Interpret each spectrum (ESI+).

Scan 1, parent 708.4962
104.1070 ... 32 C5H14NO+
184.0727 ... 100
706.5353 ... 4
708.4948 ... 29 precursor
Result: Tentatively the lipid LPC 32:6 (C40H70NO7P, [M+H]+). This scan alone may not settle the call. tR 18.0 min.

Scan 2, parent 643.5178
81.0697 ... 14 C6H9+
83.0853 ... 11 C6H11+
93.0693 ... 8 C7H9+
95.0851 ... 17 C7H11+
97.1009 ... 10 C7H13+
109.1010 ... 9 C8H13+
119.0849 ... 9 C9H11+
133.1000 ... 8
262.2516 ... 88
280.2624 ... 37 C18H34NO+
500.4813 ... 37 C34H62NO+
518.4908 ... 100 C34H64NO2+
625.5043 ... 21 C36H70N2O4P+ (H2O lost)
643.5149 ... 23 precursor
Result: Ion C36H72N2O5P+, likely [M+H]+ of C36H71N2O5P; structure open. tR 18.5 min.
Structure candidates for C36H71N2O5P [M+H]+, most likely first: 0.57 CCCCCCCCCC=CCCC=CC(O)C(COP(=O)(O)CCN)NC(=O)CCCCCCCCCCCCCCC; 0.43 none of these

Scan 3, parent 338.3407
69.0702 ... 7 C5H9+
81.0700 ... 6 C6H9+
83.0855 ... 14 C6H11+
93.0698 ... 5 C7H9+
95.0854 ... 8 C7H11+
97.1010 ... 12 C7H13+
100.0755 ... 6 C5H10NO+
107.0852 ... 5 C8H11+
109.1010 ... 5 C8H13+
114.0909 ... 5 C6H12NO+
121.1008 ... 5 C9H13+
303.3031 ... 7
321.3140 ... 20 C22H41O+ (NH3 lost)
338.3405 ... 100 precursor
Result: Ion C22H44NO+, likely [M+H]+ of C22H43NO; structure open. Likely class: Fatty Acyls. tR 18.8 min.

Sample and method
Organism: Orbicella faveolata
Instrument: impact II
Preparation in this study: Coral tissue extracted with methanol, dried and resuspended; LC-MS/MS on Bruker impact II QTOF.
Sample: time: Summer; material: coral tissue extract
Project: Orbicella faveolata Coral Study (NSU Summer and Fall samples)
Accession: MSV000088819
